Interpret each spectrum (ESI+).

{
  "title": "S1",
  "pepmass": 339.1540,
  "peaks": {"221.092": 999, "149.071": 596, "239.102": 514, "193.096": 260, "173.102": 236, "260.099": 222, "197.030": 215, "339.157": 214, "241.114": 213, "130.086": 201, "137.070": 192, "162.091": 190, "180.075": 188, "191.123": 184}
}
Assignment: Tentative composition C16H23N2O6+. (p = 0.59). tR 98 s.
Chance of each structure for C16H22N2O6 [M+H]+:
  CC(C)(C)OC(=O)NC(CNC(=O)OCc1ccccc1)C(=O)O 14%
  z-d-dap(boc)-oh, CC(C)(C)OC(=O)NCC(NC(=O)OCc1ccccc1)C(=O)O 9%
  other 77%
Peaks:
  339.157 precursor
  260.099 C10H16N2O6+•
  239.102 C11H15N2O4+
  221.092 C11H13N2O3+
  193.096 C10H13N2O2+
  162.091 C10H12NO+
  149.071 C8H9N2O+
  137.070 C7H9N2O+
  130.086 C6H12NO2+

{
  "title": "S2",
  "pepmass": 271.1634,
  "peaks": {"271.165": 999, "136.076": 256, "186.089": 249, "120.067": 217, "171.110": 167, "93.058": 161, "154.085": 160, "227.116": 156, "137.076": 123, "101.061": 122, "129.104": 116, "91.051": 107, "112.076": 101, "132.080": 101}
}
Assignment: Tentative composition C13H23N2O4+. This scan alone may not settle the call. tR 92 s.

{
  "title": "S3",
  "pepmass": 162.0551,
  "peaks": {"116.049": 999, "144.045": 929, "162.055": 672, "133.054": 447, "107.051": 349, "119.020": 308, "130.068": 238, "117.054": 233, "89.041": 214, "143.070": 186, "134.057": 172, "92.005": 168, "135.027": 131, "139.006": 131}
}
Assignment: Ion formula C9H8NO2+; adduct and structure open. Possibly formed in the source. tR 105 s.

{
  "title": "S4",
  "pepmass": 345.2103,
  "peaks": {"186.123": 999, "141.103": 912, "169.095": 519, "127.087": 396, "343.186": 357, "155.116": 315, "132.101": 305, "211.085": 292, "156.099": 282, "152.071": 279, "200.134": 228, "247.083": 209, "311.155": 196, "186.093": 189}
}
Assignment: By mass alone: 141.103 C7H13N2O+, 127.087 C6H11N2O+. tR 142 s.

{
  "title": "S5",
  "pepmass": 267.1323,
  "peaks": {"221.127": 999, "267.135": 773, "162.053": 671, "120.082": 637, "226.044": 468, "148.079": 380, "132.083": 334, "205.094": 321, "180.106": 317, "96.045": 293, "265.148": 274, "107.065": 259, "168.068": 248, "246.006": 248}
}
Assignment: Tentative composition C13H19N2O4+. This scan alone may not settle the call. Some main peaks are unassigned, so the spectrum may be mixed. tR 111 s.

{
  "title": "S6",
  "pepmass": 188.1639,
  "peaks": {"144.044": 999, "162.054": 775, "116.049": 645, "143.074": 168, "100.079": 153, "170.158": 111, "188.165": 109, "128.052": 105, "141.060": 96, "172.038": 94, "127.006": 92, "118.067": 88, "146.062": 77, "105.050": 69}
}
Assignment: Tentative composition C10H22NO2+. Some main peaks are unassigned, so the spectrum may be mixed. tR 86 s.

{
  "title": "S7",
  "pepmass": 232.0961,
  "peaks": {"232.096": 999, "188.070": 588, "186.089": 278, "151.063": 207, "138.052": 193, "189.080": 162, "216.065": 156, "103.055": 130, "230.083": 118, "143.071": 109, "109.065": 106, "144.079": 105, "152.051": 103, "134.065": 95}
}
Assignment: Tentative composition C13H14NO3+. tR 89 s.

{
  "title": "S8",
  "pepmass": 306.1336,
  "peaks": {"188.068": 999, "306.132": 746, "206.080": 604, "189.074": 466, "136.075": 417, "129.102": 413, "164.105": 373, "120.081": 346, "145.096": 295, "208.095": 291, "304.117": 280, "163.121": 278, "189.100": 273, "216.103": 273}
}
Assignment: Tentative composition C16H20NO5+. This scan alone may not settle the call. tR 88 s.

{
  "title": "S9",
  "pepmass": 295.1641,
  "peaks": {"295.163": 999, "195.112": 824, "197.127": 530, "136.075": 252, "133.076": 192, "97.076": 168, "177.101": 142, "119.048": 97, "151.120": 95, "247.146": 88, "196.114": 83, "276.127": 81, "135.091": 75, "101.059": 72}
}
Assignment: Tentative composition C15H23N2O4+. (p = 0.61). tR 135 s.
Peaks:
  197.127 C10H17N2O2+
  195.112 C10H15N2O2+
  136.075 C8H10NO+
  135.091 C8H11N2+
  133.076 C8H9N2+
  119.048 C8H7O+
  101.059 C5H9O2+
  97.076 C5H9N2+

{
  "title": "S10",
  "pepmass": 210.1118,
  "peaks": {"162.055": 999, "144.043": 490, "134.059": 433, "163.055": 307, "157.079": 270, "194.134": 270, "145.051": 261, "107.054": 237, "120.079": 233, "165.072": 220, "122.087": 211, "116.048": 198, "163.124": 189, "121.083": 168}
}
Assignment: C11H16NO3+; most likely C11H15NO3 as [M+H]+. No structure assigned. Some main peaks are unassigned, so the spectrum may be mixed. tR 146 s.

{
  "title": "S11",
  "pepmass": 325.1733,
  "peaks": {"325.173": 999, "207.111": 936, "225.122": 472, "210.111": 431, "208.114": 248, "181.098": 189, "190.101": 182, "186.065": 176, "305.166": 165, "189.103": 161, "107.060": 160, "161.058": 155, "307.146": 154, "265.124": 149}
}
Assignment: Tentative composition C16H25N2O5+. This scan alone may not settle the call. tR 96 s.

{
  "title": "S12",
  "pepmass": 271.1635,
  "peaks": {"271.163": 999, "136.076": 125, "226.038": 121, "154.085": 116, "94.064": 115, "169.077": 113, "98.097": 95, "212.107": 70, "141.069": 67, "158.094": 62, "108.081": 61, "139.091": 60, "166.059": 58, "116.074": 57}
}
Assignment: Tentative composition C13H23N2O4+. This scan alone may not settle the call. tR 134 s.

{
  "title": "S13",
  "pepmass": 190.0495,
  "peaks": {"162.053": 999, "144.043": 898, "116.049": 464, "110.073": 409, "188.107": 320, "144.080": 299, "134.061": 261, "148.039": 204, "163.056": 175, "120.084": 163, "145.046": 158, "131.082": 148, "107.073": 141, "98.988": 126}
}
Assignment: C10H8NO3+; most likely C10H7NO3 as [M+H]+. No structure assigned. Some main peaks are unassigned, so the spectrum may be mixed. tR 108 s.

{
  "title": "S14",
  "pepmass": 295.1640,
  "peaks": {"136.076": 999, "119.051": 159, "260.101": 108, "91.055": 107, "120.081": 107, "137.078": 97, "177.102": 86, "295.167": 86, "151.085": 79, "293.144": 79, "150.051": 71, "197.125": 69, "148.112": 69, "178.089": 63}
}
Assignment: [M+H]+ of C15H22N2O4; a weak lead is H-Tyr-Leu-OH, CC(C)CC(NC(=O)C(N)Cc1ccc(O)cc1)C(=O)O or something close to it. Likely class: Carboxylic acids and derivatives. (p = 0.58). tR 89 s.
Peaks:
  295.167 precursor
  177.102 C10H13N2O+
  148.112 C10H14N+
  136.076 C8H10NO+
  120.081 C8H10N+
  91.055 C7H7+

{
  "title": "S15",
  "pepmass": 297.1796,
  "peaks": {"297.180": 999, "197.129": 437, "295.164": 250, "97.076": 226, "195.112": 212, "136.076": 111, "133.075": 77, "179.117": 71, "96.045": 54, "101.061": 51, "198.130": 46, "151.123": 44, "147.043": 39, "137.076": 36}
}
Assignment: Tentative composition C15H25N2O4+. (p = 0.80). tR 137 s.
Peaks:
  297.180 precursor
  197.129 C10H17N2O2+
  195.112 C10H15N2O2+
  179.117 C10H15N2O+
  151.123 C9H15N2+
  147.043 C9H7O2+
  136.076 C8H10NO+
  133.075 C8H9N2+
  97.076 C5H9N2+
  96.045 C5H6NO+

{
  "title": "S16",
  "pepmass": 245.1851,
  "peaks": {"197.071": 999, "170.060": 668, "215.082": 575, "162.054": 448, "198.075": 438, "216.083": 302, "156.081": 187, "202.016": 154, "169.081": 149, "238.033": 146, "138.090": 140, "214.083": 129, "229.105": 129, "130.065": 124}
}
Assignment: Unknown. tR 105 s.

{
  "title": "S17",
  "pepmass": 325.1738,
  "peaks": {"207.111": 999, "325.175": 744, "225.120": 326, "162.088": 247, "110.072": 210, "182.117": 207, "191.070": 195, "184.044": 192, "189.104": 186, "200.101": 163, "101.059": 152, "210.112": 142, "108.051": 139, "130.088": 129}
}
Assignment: Not annotated. tR 134 s.

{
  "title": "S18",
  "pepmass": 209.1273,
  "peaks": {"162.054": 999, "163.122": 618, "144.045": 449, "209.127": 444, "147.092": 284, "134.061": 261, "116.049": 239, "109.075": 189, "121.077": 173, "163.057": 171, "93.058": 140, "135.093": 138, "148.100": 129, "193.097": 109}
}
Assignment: Ion formula C11H17N2O2+; adduct and structure open. This scan alone may not settle the call. tR 102 s.

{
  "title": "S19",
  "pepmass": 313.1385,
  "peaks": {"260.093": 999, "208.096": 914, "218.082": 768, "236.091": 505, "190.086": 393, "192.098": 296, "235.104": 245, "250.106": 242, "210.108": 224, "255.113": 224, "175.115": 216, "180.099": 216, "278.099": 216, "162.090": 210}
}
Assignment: Tentative composition C14H21N2O6+. tR 93 s.

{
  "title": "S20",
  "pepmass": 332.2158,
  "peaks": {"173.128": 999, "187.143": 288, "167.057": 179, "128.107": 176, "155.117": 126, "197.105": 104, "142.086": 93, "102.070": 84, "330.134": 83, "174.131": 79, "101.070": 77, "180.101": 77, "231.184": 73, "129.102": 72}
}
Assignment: By mass alone: 101.070 C4H9N2O+. Candidate ion formulas, none certain: C15H30N3O5+ 0.12. tR 146 s.

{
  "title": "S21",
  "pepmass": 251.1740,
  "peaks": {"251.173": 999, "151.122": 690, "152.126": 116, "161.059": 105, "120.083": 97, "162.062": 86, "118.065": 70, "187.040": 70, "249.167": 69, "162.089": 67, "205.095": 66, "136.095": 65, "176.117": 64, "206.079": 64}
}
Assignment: C14H23N2O2+; most likely C14H22N2O2 as [M+H]+. No structure assigned. (p = 0.74). tR 121 s.
Peaks:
  151.122 C9H15N2+
  118.065 C8H8N+

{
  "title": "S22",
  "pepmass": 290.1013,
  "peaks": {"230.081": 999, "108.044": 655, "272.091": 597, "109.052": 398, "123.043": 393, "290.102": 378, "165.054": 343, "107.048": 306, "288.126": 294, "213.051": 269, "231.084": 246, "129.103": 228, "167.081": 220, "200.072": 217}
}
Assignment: C15H16NO5+; most likely C15H15NO5 as [M+H]+. No structure assigned. tR 103 s.

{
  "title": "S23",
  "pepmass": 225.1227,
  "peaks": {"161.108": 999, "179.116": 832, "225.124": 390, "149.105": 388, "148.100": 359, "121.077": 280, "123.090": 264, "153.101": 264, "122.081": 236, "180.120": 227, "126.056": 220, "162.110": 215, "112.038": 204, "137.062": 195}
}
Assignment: C11H17N2O3+; most likely C11H16N2O3 as [M+H]+. No structure assigned. tR 145 s.

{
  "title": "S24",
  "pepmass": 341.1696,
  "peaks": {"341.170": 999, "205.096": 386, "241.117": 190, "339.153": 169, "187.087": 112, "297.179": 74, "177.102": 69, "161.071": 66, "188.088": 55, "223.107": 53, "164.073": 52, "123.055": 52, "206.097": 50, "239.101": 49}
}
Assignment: C16H25N2O6+; most likely C16H24N2O6 as [M+H]+. No structure assigned. (p = 0.86). tR 148 s.
Peaks:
  341.170 precursor
  297.179 C15H25N2O4+
  241.117 C11H17N2O4+
  239.101 C11H15N2O4+
  223.107 C11H15N2O3+
  205.096 C11H13N2O2+
  187.087 C11H11N2O+
  177.102 C10H13N2O+
  161.071 C9H9N2O+
  123.055 C6H7N2O+

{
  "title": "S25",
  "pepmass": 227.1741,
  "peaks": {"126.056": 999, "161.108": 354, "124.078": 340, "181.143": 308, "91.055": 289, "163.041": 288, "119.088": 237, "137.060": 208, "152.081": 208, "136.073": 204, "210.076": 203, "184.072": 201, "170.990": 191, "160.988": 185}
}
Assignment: Tentative composition C12H23N2O2+. Some main peaks are unassigned, so the spectrum may be mixed. tR 86 s.

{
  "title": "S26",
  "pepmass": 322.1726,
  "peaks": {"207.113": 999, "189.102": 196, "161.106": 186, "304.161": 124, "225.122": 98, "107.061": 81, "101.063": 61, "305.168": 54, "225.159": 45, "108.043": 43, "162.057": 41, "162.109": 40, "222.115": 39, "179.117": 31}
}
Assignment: Precursor loses H2O to 304.161. tR 114 s.

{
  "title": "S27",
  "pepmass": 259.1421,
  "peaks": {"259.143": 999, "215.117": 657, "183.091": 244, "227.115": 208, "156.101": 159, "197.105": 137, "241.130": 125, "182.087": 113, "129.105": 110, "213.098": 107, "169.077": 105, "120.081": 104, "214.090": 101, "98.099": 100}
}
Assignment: Tentative composition C15H19N2O2+. This scan alone may not settle the call. tR 93 s.

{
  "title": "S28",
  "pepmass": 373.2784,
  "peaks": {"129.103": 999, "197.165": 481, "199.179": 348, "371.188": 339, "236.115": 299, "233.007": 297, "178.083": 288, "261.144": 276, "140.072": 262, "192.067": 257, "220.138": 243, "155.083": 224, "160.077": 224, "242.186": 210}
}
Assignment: By mass alone: 129.103 C6H13N2O+. tR 128 s.

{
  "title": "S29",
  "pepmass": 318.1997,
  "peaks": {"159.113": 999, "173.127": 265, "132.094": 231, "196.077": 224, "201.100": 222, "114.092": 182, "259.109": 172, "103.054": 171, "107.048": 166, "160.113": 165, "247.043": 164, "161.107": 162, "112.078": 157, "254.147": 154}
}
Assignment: By mass alone: 161.107 C10H13N2+, 160.113 C11H14N+, 114.092 C6H12NO+, 103.054 C8H7+. tR 130 s.

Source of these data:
Organism: Homo sapiens
Instrument: maXis
Preparation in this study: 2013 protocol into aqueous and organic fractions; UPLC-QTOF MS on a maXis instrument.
Method: aqueous extract, maXis
Material: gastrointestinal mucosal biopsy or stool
Data set: Human dataset
Keywords: Human, Gastrointestinal tract
Accession: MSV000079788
